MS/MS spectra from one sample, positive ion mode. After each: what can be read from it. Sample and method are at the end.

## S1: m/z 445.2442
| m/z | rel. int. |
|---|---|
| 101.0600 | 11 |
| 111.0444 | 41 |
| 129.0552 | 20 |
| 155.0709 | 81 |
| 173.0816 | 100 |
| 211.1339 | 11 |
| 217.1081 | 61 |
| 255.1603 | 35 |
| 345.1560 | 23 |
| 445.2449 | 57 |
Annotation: Best ion formula, uncertain: C22H37O9+. Another ion of the same compound would help confirm this. Retention time: 3.7 min.

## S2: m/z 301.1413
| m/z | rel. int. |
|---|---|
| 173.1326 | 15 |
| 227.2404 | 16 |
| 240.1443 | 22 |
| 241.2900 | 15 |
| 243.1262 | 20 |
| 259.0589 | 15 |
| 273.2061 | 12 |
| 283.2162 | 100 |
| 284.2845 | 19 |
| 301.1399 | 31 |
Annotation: Composition C16H22NaO4+; not identified further. Another ion of the same compound would help confirm this. Much of the strong signal is not assigned to this ion. Retention time: 3.7 min.

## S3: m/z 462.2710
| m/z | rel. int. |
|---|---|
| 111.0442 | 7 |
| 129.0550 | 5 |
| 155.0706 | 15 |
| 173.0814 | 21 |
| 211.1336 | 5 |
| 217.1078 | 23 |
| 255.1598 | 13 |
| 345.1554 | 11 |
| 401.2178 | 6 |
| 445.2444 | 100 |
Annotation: Peaks explained: 445.2444 C22H37O9+, 217.1078 C10H17O5+, 173.0814 C8H13O4+. C22H40NO9+; most likely C22H36O9 as [M+NH4]+. No structure assigned. Retention time: 3.8 min.

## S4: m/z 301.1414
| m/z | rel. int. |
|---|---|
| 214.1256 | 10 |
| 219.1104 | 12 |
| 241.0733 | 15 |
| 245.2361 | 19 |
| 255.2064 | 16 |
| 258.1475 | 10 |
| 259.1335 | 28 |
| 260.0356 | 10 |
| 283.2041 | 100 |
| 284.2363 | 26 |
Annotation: Composition C16H22NaO4+; not identified further. Another ion of the same compound would help confirm this. Much of the strong signal is not assigned to this ion. Retention time: 4.0 min.

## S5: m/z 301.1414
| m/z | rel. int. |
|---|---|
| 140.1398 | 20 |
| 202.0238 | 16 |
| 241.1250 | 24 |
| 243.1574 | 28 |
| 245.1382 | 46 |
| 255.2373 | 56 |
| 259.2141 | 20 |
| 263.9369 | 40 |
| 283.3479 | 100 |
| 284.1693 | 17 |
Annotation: Composition C16H22NaO4+; not identified further. Another ion of the same compound would help confirm this. Much of the strong signal is not assigned to this ion. Retention time: 4.3 min.

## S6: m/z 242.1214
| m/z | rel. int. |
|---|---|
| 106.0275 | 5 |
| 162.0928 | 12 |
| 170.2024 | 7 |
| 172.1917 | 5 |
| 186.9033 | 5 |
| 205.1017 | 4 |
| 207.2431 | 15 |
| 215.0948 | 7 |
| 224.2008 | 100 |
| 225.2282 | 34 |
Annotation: Best ion formula, uncertain: C12H20NO2S+. This scan alone may not settle the call. Much of the strong signal is not assigned to this ion. Retention time: 4.4 min.

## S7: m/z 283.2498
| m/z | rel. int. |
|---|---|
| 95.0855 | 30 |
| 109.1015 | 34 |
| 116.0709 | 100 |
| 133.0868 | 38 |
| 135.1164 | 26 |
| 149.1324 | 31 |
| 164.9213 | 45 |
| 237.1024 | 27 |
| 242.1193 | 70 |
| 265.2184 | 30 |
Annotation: No annotation. Retention time: 4.5 min.

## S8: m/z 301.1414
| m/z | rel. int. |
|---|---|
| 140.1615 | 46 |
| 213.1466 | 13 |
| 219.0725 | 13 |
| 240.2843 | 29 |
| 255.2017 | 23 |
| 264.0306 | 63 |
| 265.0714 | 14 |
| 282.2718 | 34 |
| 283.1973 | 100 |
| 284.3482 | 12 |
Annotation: Composition C16H22NaO4+; not identified further. Another ion of the same compound would help confirm this. Much of the strong signal is not assigned to this ion. Retention time: 4.5 min.

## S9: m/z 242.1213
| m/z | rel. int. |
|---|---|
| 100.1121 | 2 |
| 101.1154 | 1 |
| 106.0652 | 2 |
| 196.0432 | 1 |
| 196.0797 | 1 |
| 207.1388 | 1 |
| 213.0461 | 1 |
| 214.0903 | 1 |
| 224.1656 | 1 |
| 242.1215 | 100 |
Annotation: Best ion formula, uncertain: C12H20NO2S+. This scan alone may not settle the call. Retention time: 4.5 min.

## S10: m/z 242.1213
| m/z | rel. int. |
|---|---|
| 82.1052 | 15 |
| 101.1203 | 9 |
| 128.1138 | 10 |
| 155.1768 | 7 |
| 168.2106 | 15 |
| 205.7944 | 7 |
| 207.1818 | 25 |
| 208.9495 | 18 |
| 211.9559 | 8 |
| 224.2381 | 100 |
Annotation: Best ion formula, uncertain: C12H20NO2S+. This scan alone may not settle the call. Much of the strong signal is not assigned to this ion. Retention time: 4.6 min.

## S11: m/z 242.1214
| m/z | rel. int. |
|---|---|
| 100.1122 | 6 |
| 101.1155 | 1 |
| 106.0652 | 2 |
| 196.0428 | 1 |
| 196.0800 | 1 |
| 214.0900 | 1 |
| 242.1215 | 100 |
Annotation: Best ion formula, uncertain: C12H20NO2S+. This scan alone may not settle the call. Retention time: 4.7 min.

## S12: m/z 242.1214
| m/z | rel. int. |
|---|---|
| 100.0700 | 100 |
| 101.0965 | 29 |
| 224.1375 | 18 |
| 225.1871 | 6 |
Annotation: Best ion formula, uncertain: C12H20NO2S+. This scan alone may not settle the call. Much of the strong signal is not assigned to this ion. Retention time: 4.7 min.

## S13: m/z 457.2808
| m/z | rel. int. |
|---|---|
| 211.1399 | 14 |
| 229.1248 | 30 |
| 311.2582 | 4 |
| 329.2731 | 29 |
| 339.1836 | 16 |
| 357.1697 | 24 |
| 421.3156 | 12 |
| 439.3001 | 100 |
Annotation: Best ion formula, uncertain: C24H41O8+. This scan alone may not settle the call. Much of the strong signal is not assigned to this ion. Retention time: 4.9 min.

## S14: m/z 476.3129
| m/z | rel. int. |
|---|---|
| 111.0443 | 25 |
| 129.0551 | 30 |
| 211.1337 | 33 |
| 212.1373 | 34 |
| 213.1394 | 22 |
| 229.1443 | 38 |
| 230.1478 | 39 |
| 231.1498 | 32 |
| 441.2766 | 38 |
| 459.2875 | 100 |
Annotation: Best ion formula, uncertain: C24H44NO8+. The selected precursor is its M+2 isotope peak. Retention time: 4.9 min.

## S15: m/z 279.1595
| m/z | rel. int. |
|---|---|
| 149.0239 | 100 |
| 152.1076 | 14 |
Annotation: C16H23O4+; most likely C16H22O4 as [M+H]+. No structure assigned. Class: Benzene and substituted derivatives. Retention time: 4.9 min.
Structure candidates for C16H22O4 [M+H]+, most likely first: Diisobutyl phthalate, CC(C)COC(=O)c1ccccc1C(=O)OCC(C)C, p=27%; Dibutyl phthalate, CCCCOC(=O)c1ccccc1C(=O)OCCCC, p=8%; Octyl hydrogen phthalate, CCCCCCCCOC(=O)c1ccccc1C(=O)O, p=6%; not listed, p=59%

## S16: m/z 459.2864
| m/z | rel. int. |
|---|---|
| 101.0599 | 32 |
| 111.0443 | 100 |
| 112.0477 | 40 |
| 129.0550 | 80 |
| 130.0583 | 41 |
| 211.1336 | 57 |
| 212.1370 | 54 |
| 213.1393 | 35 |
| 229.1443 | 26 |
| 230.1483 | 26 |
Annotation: Best ion formula, uncertain: C24H41O8+. The selected precursor is its M+2 isotope peak. Retention time: 5.0 min.

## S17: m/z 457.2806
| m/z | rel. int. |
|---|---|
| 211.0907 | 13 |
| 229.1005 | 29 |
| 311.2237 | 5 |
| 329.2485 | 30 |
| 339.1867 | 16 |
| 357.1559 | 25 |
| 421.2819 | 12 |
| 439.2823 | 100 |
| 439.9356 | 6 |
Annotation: Best ion formula, uncertain: C24H41O8+. This scan alone may not settle the call. Much of the strong signal is not assigned to this ion. Retention time: 5.0 min.

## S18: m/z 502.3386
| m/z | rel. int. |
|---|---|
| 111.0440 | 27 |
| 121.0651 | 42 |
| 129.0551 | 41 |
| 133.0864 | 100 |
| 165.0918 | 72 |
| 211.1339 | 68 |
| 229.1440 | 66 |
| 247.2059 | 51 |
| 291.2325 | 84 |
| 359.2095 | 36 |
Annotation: Low-mass fragments fit 165.0918 C10H13O2+, 133.0864 C6H13O3+, 121.0651 C8H9O+. Retention time: 5.0 min.

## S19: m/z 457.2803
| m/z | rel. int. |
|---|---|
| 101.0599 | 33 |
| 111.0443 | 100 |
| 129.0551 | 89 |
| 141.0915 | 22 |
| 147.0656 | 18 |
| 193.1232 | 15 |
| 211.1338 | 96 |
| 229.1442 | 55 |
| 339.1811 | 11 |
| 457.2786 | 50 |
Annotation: Best ion formula, uncertain: C24H41O8+. Retention time: 5.2 min.

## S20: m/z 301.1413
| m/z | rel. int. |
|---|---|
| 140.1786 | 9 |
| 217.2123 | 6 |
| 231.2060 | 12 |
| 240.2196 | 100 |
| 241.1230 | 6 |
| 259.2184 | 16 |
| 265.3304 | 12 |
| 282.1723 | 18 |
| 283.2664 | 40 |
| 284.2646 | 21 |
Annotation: Composition C16H22NaO4+; not identified further. Another ion of the same compound would help confirm this. Much of the strong signal is not assigned to this ion. Retention time: 5.3 min.

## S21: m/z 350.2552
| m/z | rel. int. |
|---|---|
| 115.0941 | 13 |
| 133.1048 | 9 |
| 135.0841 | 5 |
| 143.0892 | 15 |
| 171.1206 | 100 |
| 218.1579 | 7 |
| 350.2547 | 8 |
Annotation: Tentative formulas, best first: C18H40NOS2+, score 0.21. Retention time: 5.5 min.

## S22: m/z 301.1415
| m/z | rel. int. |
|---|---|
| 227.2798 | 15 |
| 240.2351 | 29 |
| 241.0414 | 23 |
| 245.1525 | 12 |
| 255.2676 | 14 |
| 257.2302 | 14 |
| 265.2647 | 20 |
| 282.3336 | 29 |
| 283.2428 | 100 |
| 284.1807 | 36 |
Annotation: Composition C16H22NaO4+; not identified further. Another ion of the same compound would help confirm this. Much of the strong signal is not assigned to this ion. Retention time: 5.6 min.

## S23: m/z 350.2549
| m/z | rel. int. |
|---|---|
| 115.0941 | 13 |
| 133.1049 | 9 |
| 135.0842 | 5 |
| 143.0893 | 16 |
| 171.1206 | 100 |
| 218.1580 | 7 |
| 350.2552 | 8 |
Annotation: Tentative formulas, best first: C18H40NOS2+, score 0.21. Retention time: 5.6 min.

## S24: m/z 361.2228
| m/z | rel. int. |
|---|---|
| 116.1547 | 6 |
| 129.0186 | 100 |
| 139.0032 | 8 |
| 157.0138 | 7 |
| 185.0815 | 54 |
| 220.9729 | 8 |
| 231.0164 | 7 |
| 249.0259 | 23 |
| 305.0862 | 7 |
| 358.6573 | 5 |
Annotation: [M+H]+ of C18H32O7, probably Tributyl citrate, CCCCOC(=O)CC(O)(CC(=O)OCCCC)C(=O)OCCCC. Class: Carboxylic acids and derivatives. Retention time: 5.7 min.
Structure candidates for C18H32O7 [M+H]+, most likely first: Tributyl citrate, CCCCOC(=O)CC(O)(CC(=O)OCCCC)C(=O)OCCCC, p=90%; not listed, p=10%

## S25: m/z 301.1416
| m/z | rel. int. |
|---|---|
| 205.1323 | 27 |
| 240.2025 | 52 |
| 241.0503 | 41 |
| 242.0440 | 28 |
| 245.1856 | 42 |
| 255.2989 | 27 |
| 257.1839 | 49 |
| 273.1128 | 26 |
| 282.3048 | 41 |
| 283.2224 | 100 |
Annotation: Composition C16H22NaO4+; not identified further. Another ion of the same compound would help confirm this. Much of the strong signal is not assigned to this ion. Retention time: 5.8 min.

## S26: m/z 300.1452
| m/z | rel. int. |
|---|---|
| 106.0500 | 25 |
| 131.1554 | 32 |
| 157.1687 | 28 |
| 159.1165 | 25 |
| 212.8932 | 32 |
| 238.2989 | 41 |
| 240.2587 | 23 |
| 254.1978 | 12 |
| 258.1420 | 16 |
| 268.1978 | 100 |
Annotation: Low-mass fragments fit 106.0500 C3H8NO3+. Retention time: 5.8 min.

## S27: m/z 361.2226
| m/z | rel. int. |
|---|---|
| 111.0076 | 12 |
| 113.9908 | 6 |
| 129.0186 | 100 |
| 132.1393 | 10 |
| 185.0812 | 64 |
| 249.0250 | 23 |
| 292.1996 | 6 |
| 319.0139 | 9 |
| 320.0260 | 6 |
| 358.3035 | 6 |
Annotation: [M+H]+ of C18H32O7, probably Tributyl citrate, CCCCOC(=O)CC(O)(CC(=O)OCCCC)C(=O)OCCCC. Class: Carboxylic acids and derivatives. Retention time: 5.8 min.
Structure candidates for C18H32O7 [M+H]+, most likely first: Tributyl citrate, CCCCOC(=O)CC(O)(CC(=O)OCCCC)C(=O)OCCCC, p=87%; not listed, p=13%

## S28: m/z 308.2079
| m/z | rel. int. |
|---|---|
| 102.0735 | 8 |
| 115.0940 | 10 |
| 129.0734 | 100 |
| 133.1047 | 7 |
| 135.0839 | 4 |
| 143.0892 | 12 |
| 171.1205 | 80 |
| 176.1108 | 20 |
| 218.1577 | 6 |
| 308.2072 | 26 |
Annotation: Tentative formulas, best first: C15H34NOS2+, score 0.10. Retention time: 5.9 min.

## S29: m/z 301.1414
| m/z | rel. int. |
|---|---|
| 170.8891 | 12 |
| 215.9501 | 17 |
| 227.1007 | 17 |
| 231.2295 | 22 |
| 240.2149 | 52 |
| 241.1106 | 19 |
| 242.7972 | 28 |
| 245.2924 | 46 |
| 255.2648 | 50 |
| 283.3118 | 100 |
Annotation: Composition C16H22NaO4+; not identified further. Another ion of the same compound would help confirm this. Much of the strong signal is not assigned to this ion. Retention time: 5.9 min.

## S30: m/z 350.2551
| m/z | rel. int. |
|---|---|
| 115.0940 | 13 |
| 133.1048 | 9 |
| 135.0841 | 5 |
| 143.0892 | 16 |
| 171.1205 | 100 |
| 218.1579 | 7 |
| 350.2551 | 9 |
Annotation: Tentative formulas, best first: C18H40NOS2+, score 0.17. Retention time: 5.9 min.

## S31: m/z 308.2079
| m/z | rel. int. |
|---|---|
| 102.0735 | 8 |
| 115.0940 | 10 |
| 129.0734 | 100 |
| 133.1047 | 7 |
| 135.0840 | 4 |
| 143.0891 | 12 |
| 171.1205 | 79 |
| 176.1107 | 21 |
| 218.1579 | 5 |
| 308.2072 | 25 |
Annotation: Tentative formulas, best first: C15H34NOS2+, score 0.10. Retention time: 6.0 min.

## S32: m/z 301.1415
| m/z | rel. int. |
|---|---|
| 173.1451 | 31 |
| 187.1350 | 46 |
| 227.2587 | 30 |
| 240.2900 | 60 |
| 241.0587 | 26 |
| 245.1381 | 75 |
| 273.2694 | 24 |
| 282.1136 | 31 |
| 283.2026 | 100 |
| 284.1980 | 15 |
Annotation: Best ion formula, uncertain: C16H22NaO4+. Another ion of the same compound would help confirm this. Much of the strong signal is not assigned to this ion. Retention time: 6.1 min.

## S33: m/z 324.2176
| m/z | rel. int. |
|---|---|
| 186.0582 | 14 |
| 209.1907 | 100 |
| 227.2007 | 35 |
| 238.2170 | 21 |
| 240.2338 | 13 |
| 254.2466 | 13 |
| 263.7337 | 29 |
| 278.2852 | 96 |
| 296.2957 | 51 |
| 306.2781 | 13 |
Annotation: Best ion formula, uncertain: C18H30NO4+. This scan alone may not settle the call. Retention time: 6.1 min.

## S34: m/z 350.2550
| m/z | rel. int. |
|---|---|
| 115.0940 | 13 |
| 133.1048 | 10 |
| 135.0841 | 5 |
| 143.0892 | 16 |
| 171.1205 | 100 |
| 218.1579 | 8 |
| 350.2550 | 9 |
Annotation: Tentative formulas, best first: C18H40NOS2+, score 0.21. Retention time: 6.1 min.

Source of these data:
Species: Homo sapiens
Mass spectrometer: LTQ Orbitrap Velos
Genotype: empty vector control
Strain: HEK293T cell line
Method: positive ion mode lipidomics, LC-MS/MS
Material: cultured cells (lipid extract)
Data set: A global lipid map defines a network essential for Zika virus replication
Tags: lipidomics, Zika virus
